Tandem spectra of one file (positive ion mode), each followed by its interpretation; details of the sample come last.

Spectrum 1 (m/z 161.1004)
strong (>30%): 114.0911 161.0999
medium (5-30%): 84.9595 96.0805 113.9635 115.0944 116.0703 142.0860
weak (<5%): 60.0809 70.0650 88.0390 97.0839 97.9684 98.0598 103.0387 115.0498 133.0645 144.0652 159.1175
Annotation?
Best ion formula, uncertain: C7H14NO3+. What was isolated is the M+1 isotope of that ion. RT = 77 s

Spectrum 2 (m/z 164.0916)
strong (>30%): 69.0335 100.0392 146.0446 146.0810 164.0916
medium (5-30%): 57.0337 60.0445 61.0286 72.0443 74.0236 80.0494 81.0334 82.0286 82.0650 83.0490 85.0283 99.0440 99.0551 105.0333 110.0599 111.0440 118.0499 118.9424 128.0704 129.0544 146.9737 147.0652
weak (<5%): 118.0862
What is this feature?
By mass alone: 118.0862 C5H12NO2+, 74.0236 C2H4NO2+, 72.0443 C3H6NO+, 61.0286 C2H5O2+, 60.0445 C2H6NO+, 57.0337 C3H5O+. No confident formula. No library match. RT = 77 s

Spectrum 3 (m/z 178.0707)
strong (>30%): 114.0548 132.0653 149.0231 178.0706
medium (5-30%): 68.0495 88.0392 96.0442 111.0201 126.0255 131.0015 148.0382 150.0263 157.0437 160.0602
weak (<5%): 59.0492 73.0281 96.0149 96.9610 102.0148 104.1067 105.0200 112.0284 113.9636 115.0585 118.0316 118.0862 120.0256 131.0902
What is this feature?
By mass alone: 88.0392 C3H6NO2+. No confident formula. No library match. RT = 81 s

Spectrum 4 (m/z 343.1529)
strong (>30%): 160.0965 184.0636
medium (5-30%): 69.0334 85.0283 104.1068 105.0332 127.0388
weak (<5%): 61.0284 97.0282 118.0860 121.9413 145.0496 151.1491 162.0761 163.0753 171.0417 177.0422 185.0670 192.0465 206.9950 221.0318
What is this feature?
By mass alone: 104.1068 C5H14NO+. Often a marker: 104.1068 (choline); isomers are possible. No confident formula. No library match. RT = 82 s

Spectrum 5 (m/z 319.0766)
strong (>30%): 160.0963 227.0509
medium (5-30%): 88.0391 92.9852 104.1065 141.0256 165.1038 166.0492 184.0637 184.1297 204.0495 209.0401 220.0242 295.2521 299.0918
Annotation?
By mass alone: 104.1065 C5H14NO+, 88.0391 C3H6NO2+. No confident formula. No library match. RT = 87 s

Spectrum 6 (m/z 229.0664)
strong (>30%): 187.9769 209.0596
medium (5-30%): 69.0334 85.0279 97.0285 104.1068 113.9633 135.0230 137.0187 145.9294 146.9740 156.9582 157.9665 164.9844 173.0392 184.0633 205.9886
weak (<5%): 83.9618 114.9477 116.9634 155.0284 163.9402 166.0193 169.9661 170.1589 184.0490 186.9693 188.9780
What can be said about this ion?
No confident formula. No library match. RT = 87 s

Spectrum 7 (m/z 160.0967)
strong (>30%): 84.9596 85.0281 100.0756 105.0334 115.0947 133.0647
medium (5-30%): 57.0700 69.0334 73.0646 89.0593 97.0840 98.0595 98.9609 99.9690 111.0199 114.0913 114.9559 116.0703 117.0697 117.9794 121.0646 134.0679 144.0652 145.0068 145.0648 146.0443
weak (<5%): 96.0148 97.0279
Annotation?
By mass alone: 116.0703 C5H10NO2+, 89.0593 C4H9O2+, 57.0700 C4H9+. No confident formula. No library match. RT = 94 s

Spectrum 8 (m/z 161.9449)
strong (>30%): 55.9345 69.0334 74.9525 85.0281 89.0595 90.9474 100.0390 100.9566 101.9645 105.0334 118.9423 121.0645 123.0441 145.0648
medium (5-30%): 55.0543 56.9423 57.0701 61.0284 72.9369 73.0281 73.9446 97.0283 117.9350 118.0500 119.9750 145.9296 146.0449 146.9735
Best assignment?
No confident formula. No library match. RT = 98 s

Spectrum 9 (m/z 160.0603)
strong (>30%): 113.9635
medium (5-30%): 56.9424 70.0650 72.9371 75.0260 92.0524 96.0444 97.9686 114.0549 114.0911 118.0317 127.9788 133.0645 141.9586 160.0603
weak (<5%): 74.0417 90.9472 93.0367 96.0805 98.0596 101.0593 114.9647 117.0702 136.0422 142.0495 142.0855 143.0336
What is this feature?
By mass alone: 70.0650 C4H8N+. Often a marker: 70.0650 (proline immonium); isomers are possible. No confident formula. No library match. RT = 106 s

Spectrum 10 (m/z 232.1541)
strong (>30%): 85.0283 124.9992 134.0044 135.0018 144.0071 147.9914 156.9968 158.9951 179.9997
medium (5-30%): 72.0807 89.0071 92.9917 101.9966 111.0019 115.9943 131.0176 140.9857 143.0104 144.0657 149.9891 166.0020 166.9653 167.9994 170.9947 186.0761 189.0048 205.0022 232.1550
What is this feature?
By mass alone: 72.0807 C4H10N+. No confident formula. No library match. RT = 110 s

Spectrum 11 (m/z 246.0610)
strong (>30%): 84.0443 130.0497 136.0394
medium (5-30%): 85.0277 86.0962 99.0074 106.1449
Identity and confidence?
By mass alone: 86.0962 C5H12N+. Often a marker: 86.0962 (leucine or isoleucine immonium); isomers are possible. No confident formula. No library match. RT = 146 s

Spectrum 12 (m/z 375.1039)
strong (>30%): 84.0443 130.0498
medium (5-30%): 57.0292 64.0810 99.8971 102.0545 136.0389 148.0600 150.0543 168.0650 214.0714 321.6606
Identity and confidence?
By mass alone: 102.0545 C4H8NO2+. No confident formula. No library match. RT = 165 s

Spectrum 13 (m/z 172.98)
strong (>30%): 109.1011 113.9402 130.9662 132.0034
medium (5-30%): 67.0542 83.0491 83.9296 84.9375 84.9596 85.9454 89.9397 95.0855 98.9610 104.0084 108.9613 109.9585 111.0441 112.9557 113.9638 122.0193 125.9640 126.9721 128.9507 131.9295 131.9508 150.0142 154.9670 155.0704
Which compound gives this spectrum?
Reads as inorganic or metal-containing ion. RT = 212 s

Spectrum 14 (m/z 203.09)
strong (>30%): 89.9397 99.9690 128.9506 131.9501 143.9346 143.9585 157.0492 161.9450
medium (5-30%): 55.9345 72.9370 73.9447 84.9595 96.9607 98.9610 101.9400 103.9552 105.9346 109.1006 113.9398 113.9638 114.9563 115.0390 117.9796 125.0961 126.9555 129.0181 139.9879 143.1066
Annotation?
Reads as inorganic or metal-containing ion. RT = 229 s

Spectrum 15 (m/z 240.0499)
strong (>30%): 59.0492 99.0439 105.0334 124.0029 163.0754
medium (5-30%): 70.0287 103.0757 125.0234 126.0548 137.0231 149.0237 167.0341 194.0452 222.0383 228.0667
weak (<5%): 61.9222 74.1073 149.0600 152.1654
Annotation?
By mass alone: 70.0287 C3H4NO+, 59.0492 C3H7O+. No confident formula. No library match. RT = 232 s

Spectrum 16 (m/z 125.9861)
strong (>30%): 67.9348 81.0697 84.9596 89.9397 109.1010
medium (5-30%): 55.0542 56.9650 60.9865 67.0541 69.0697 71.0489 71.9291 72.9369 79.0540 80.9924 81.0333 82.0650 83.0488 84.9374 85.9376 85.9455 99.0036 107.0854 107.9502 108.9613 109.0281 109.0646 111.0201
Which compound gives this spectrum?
No confident formula. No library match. RT = 303 s

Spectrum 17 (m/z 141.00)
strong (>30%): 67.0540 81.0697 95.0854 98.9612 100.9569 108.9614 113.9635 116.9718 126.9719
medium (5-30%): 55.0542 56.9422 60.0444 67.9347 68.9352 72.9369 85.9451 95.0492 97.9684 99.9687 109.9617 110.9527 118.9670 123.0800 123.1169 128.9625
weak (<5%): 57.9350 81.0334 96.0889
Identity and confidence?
Reads as inorganic or metal-containing ion. RT = 337 s

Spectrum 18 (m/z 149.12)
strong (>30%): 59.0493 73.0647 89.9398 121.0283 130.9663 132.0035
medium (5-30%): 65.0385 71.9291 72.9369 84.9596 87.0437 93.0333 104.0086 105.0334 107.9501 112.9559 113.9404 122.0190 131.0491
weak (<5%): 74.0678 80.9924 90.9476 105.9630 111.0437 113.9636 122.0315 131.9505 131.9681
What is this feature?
No confident formula. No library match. RT = 363 s

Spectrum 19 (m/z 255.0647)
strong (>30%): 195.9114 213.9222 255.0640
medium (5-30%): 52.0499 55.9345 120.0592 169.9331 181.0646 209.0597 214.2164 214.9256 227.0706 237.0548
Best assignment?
No confident formula. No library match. RT = 399 s

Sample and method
Listed for the study as a whole: Bacteria, Fungi
Acquired on: Q Exactive Plus
Extract: ethanol swab extract
Material: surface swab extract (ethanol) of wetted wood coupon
Method: reverse phase LC-MS/MS, Q Exactive Plus
Dataset: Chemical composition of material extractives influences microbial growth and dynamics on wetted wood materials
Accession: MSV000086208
